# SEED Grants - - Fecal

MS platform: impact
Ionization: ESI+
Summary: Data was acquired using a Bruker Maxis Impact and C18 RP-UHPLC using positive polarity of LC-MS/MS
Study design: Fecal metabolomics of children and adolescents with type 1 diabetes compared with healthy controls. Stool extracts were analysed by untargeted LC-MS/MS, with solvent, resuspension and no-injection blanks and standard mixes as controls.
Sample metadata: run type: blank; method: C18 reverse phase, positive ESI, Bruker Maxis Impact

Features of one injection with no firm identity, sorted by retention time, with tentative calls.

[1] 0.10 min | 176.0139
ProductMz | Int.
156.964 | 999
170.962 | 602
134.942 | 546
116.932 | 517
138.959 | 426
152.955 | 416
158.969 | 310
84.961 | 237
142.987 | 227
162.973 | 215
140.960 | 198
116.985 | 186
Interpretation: Reads as inorganic or metal-containing ion. Estimated probability 0.80.

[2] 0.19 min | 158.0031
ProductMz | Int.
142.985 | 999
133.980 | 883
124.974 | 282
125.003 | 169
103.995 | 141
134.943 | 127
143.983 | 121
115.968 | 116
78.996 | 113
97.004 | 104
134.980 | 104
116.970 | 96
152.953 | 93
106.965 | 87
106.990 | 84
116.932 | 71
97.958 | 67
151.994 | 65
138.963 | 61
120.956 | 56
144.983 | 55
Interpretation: Reads as inorganic or metal-containing ion. Estimated probability 0.80.

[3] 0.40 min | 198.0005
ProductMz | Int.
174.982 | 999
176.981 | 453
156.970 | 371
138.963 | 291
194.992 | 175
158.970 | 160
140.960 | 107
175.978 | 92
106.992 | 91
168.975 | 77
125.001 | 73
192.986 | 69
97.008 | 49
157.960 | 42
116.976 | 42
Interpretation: Reads as inorganic or metal-containing ion. Estimated probability 0.80.

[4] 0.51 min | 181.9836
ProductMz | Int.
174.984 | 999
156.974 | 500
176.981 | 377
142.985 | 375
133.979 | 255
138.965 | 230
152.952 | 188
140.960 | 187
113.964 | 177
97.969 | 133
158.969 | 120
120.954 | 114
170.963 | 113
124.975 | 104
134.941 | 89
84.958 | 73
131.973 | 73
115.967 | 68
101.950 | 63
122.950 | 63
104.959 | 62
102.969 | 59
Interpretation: Reads as inorganic or metal-containing ion. Estimated probability 0.80.

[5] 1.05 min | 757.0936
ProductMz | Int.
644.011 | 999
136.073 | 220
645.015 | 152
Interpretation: Formula candidates: C33H25O21+, score 0.16.

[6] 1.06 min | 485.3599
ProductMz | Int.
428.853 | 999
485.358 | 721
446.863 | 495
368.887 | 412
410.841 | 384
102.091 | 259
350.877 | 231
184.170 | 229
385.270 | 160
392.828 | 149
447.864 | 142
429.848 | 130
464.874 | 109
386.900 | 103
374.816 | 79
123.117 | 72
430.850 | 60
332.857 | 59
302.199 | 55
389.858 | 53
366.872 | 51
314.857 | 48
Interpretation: Ion C26H49N2O6+, likely [M+H]+ of C26H48N2O6; structure open. Much of the strong signal is not assigned to this ion.

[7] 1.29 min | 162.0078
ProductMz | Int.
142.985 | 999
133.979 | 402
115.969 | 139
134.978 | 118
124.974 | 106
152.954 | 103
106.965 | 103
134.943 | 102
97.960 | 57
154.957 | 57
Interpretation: Reads as inorganic or metal-containing ion. Estimated probability 0.80.

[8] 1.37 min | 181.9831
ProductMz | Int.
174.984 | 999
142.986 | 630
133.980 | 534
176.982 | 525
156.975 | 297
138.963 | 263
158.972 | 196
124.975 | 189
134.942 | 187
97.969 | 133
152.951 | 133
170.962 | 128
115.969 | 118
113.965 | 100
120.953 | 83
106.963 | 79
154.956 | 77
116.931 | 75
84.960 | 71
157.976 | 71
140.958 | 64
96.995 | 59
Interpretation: Reads as inorganic or metal-containing ion. Estimated probability 0.80.

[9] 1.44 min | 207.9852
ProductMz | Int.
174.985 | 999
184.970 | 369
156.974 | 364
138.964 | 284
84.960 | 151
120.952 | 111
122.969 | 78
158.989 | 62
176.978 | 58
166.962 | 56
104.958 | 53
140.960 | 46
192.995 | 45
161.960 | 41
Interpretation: Reads as inorganic or metal-containing ion. Estimated probability 0.80.

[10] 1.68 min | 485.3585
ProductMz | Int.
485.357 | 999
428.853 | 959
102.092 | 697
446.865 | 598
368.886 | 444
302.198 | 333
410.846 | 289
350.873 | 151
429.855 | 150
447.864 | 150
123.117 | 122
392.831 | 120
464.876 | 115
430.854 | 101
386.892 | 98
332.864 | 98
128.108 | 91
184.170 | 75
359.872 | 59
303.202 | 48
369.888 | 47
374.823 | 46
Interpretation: Ion C26H49N2O6+, likely [M+H]+ of C26H48N2O6; structure open. Much of the strong signal is not assigned to this ion.

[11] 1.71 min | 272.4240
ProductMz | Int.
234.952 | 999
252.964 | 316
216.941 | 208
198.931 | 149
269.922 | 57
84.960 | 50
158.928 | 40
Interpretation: Reads as inorganic or metal-containing ion. Estimated probability 0.80.

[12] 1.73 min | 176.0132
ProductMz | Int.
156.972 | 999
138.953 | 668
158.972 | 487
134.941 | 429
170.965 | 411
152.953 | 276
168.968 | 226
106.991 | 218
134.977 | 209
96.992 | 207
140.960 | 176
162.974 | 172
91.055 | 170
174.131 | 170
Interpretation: Reads as inorganic or metal-containing ion. This scan alone may not settle the call. Estimated probability 0.69.

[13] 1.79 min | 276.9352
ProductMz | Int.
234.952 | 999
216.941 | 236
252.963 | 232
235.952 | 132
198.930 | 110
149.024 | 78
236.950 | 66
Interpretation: Reads as inorganic or metal-containing ion. Estimated probability 0.80.

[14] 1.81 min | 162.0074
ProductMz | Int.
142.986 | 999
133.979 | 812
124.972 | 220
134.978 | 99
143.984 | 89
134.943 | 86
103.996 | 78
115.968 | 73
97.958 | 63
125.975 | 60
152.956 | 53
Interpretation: Reads as inorganic or metal-containing ion. Estimated probability 0.80.

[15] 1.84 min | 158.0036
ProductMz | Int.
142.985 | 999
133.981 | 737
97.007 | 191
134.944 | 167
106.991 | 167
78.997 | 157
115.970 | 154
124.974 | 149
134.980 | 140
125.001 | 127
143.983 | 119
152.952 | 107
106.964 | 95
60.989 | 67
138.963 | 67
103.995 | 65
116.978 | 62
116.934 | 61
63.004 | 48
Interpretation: Reads as inorganic or metal-containing ion. Estimated probability 0.80.

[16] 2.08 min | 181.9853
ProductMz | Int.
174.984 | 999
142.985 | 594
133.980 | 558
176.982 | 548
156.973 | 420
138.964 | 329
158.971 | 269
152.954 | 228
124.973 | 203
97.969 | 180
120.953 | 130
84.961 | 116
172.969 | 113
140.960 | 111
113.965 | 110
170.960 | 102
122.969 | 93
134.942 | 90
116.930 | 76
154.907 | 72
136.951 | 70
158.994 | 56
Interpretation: Reads as inorganic or metal-containing ion. Estimated probability 0.80.

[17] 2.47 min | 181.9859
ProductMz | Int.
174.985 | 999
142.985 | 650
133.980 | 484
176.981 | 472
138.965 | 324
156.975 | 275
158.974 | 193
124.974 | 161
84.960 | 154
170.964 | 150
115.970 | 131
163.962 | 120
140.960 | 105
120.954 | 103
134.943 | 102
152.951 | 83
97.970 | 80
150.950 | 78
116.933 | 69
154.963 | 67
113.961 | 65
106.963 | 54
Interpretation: Reads as inorganic or metal-containing ion. Estimated probability 0.80.

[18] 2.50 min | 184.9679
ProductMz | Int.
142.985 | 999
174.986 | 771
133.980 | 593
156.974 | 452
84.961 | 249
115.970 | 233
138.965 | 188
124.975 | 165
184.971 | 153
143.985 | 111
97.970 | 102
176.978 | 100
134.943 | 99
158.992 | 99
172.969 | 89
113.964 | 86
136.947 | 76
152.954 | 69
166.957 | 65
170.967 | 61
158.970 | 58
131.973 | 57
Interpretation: Reads as inorganic or metal-containing ion. Estimated probability 0.80.

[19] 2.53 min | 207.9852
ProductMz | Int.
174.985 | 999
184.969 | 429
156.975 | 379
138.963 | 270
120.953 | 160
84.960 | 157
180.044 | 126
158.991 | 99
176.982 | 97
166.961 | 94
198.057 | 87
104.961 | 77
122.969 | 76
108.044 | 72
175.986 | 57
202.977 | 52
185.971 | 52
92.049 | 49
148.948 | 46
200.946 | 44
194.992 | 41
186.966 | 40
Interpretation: Reads as inorganic or metal-containing ion. Estimated probability 0.80.

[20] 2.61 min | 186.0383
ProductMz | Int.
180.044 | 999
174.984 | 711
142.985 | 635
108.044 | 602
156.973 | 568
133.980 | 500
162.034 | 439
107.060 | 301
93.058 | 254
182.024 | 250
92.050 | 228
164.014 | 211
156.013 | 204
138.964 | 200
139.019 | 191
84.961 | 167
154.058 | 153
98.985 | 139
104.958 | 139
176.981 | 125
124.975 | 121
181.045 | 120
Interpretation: Unassigned.

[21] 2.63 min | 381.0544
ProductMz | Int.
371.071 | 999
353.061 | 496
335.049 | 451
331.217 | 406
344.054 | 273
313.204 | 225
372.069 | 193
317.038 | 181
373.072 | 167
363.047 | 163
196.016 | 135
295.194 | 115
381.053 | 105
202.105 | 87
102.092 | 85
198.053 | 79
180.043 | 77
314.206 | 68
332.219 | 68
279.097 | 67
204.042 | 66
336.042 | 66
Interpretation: Losses from the precursor: H2O to 363.047, CO to 353.061, CH2O2 to 335.049, CH2O2 + H2O to 317.038.

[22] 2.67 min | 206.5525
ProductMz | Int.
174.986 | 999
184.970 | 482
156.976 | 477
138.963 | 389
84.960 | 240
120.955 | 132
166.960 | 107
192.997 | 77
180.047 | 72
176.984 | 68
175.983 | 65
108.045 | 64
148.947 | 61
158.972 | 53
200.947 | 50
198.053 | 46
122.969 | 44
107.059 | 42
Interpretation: Reads as inorganic or metal-containing ion. Estimated probability 0.80.
